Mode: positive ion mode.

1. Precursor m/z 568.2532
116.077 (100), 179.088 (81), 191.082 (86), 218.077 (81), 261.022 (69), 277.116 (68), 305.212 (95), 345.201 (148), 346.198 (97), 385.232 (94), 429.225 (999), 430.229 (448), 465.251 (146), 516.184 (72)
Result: Likely formula C26H43NO9S ([M+Na]+, ion C26H43NNaO9S+). Another ion of the same compound would help confirm this. (p = 0.74). Retention 5.2 min.
Fragment ions: 346.198: C18H29NNaO4+

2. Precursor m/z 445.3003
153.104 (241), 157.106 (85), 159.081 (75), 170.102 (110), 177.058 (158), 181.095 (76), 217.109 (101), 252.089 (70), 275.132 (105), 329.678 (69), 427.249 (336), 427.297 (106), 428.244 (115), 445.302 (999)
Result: Low-mass fragments fit 153.104 C8H13N2O+. No formula scored well. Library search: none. Retention 5.3 min.

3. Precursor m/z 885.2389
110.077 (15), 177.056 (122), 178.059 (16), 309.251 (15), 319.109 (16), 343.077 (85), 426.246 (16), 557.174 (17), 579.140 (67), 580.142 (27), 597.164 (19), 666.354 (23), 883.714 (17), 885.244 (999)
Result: Likely COc1cc(C=CC(=O)OCC2OC(COC(C)=O)(OC3OC(COC(C)=O)C(OC(C)=O)C(O)C3OC(C)=O)C(OC(=O)C=Cc3ccc(O)c(OC)c3)C2O)ccc1O or a close isomer (C40H46O21, [M+Na]+). A better scan would help confirm this. (p = 0.90). Retention 5.3 min.
Structure candidates for C40H46O21 [M+Na]+, most likely first: COc1cc(C=CC(=O)OCC2OC(COC(C)=O)(OC3OC(COC(C)=O)C(OC(C)=O)C(O)C3OC(C)=O)C(OC(=O)C=Cc3ccc(O)c(OC)c3)C2O)ccc1O: 0.16; COc1cc(C=CC(=O)OCC2OC(COC(C)=O)(OC3OC(COC(C)=O)C(O)C(OC(C)=O)C3OC(C)=O)C(OC(=O)C=Cc3ccc(O)c(OC)c3)C2O)ccc1O: 0.09; COc1cc(C=CC(=O)OCC2OC(COC(C)=O)(OC3OC(COC(C)=O)C(OC(C)=O)C(OC(C)=O)C3O)C(OC(=O)C=Cc3ccc(O)c(OC)c3)C2O)ccc1O: 0.05; COc1cc(C=CC(=O)OCC2OC(CO)(OC3OC(COC(C)=O)C(OC(C)=O)C(O)C3OC(C)=O)C(OC(=O)C=Cc3ccc(OC(C)=O)c(OC)c3)C2O)ccc1O (in silico): 0.04; other: 0.66
Fragment ions: 885.244: C40H46NaO21+ (precursor); 319.109: C22H16NaO+; 177.056: C10H9O3+

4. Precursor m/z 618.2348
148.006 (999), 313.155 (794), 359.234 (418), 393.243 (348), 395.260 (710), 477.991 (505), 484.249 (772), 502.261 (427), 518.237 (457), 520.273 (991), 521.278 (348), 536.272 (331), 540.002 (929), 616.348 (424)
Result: Ion formula probably C26H45NNaO10S2+. (p = 0.78). Retention 5.3 min.
Fragment ions: 520.273: C26H43NNaO6S+ loss of H2O4S; 148.006: C4H6NO3S+

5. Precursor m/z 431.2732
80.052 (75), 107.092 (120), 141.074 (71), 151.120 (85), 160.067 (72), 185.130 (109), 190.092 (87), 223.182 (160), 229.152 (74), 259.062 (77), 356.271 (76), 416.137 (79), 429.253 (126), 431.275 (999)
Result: Ion formula probably C24H40NaO5+. A better scan would help confirm this. Retention 5.4 min.

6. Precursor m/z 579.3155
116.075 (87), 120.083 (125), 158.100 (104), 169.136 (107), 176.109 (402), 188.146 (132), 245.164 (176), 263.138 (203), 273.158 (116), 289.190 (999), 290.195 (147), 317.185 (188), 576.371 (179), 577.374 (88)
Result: Likely formula C32H42N4O6 ([M+H]+, ion C32H43N4O6+). (p = 0.79). Retention 5.4 min.
Fragment ions: 289.190: C17H25N2O2+; 263.138: C14H19N2O3+; 245.164: C15H21N2O+

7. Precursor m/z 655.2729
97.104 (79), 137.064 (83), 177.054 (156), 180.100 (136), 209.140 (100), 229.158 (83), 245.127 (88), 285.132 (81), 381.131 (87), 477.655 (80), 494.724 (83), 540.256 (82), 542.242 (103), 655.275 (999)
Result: Ion formula probably C36H39N4O8+. A better scan would help confirm this. (p = 0.76). Retention 5.4 min.
Fragment ions: 655.275: C36H39N4O8+ (precursor); 177.054: C10H9O3+

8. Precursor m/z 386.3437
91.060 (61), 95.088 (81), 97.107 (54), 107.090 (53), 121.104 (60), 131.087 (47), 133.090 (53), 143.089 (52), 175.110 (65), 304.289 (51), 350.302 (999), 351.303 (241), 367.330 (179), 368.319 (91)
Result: Ion formula probably C22H45N2O3+. What was isolated is the M+1 isotope of that ion. Retention 5.4 min.

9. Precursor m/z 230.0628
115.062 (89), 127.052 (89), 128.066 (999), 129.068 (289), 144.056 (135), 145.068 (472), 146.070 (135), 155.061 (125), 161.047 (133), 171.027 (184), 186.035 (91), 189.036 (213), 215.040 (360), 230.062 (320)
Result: Ion formula probably C13H12NOS+. This spectrum alone may not be enough to confirm it. Retention 5.4 min.

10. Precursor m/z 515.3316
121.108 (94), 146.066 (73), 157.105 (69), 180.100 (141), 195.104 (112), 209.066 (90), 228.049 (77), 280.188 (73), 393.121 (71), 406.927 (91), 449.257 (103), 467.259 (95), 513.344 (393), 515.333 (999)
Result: No formula scored well. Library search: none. Retention 5.5 min.

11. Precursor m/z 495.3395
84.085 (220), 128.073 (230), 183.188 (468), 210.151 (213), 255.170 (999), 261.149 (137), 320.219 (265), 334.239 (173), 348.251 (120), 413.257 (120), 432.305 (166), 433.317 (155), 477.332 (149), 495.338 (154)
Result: Ion formula probably C27H47N2O6+. (p = 0.53). Retention 5.5 min.
Structure candidates for C27H46N2O6 [M+H]+, most likely first: CC1(CO)C(OC(=O)NC2CCCCC2)CCC2(C)C(CC(=O)N3CCCC3CO)C(O)CCC12: 0.15; other: 0.85
Fragment ions: 495.338: C27H47N2O6+ (precursor); 477.332: C27H45N2O5+ loss of H2O; 433.317: C26H43NO4+•; 413.257: C25H35NO4+•; 334.239: C20H32NO3+; 261.149: C16H21O3+; 255.170: C13H23N2O3+; 210.151: C12H20NO2+

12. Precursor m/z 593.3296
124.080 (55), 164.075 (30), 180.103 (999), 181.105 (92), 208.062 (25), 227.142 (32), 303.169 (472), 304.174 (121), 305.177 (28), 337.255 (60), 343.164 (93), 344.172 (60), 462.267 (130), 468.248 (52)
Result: [M+H]+ of C33H44N4O6; best candidate, uncertain: Urobilinogen, CCC1=C(C)C(Cc2[nH]c(Cc3[nH]c(CC4NC(=O)C(C)=C4CC)c(C)c3CCC(=O)O)c(CCC(=O)O)c2C)NC1=O. (p = 0.62). Retention 5.6 min.
Structure candidates for C33H44N4O6 [M+H]+, most likely first: Urobilinogen, CCC1=C(C)C(Cc2[nH]c(Cc3[nH]c(CC4NC(=O)C(C)=C4CC)c(C)c3CCC(=O)O)c(CCC(=O)O)c2C)NC1=O: 0.62; CCC1=C(C)C(Cc2[nH]c(Cc3[nH]c(CC4NC(=O)C(CC)=C4C)c(C)c3CCC(=O)O)c(CCC(=O)O)c2C)NC1=O: 0.06; other: 0.32
Fragment ions: 468.248: C26H34N3O5+; 337.255: C24H33O+; 180.103: C10H14NO2+

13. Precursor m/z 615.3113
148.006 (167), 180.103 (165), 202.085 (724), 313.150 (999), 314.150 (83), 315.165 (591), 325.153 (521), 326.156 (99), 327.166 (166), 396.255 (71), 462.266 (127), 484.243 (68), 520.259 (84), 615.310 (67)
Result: [M+Na]+ of C33H44N4O6; best candidate, uncertain: Urobilinogen, CCC1=C(C)C(Cc2[nH]c(Cc3[nH]c(CC4NC(=O)C(C)=C4CC)c(C)c3CCC(=O)O)c(CCC(=O)O)c2C)NC1=O. (p = 0.53). Retention 5.6 min.
Structure candidates for C33H44N4O6 [M+Na]+, most likely first: Urobilinogen, CCC1=C(C)C(Cc2[nH]c(Cc3[nH]c(CC4NC(=O)C(C)=C4CC)c(C)c3CCC(=O)O)c(CCC(=O)O)c2C)NC1=O: 0.53; CCC1=C(C)C(Cc2[nH]c(Cc3[nH]c(CC4NC(=O)C(CC)=C4C)c(C)c3CCC(=O)O)c(CCC(=O)O)c2C)NC1=O: 0.16; other: 0.31
Fragment ions: 615.310: C33H44N4NaO6+ (precursor); 462.266: C29H36NO4+; 396.255: C25H34NO3+; 180.103: C10H14NO2+

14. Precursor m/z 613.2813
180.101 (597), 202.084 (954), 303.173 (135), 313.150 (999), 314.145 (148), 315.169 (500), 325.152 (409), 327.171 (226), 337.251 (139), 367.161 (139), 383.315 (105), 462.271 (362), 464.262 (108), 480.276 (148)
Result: [M+NH4]+ of C26H45NO10S2; a weak lead is 3-Sulfocholyltaurine, CC(CCC(=O)NCCS(=O)(=O)O)C1CCC2C3C(O)CC4CC(OS(=O)(=O)O)CCC4(C)C3CC(O)C12C or something close to it. Likely class: Steroids and steroid derivatives. A better scan would help confirm this. (p = 0.52). Retention 5.6 min.
Structure candidates for C26H45NO10S2 [M+NH4]+, most likely first: 3-Sulfocholyltaurine, CC(CCC(=O)NCCS(=O)(=O)O)C1CCC2C3C(O)CC4CC(OS(=O)(=O)O)CCC4(C)C3CC(O)C12C: 0.22; CC(CCC(=O)NCCS(=O)(=O)O)C1CCC2C3C(OS(=O)(=O)O)CC4CC(O)CCC4(C)C3CC(O)C12C: 0.11; other: 0.67
Fragment ions: 383.315: C23H43O4+; 327.171: C19H23N2O3+; 180.101: C10H14NO2+

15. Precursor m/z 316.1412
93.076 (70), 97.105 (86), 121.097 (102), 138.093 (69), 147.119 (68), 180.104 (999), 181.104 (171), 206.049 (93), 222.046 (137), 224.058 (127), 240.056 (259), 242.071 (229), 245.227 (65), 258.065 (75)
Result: Low-mass fragments fit 121.097 C4H13N2O2+. Tentative formulas, best first: C12H22N5O3S+ (73% of fragment height). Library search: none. Retention 5.6 min.

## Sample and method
Organism or sample type: Mus musculus
Instrument: maXis 4G
Sample: treatment: vehicle; material: feces; extract: methanol-water (7:3); time: time point 3
Data set: Bile acids gavage experiment
Keywords: bile acids, mice
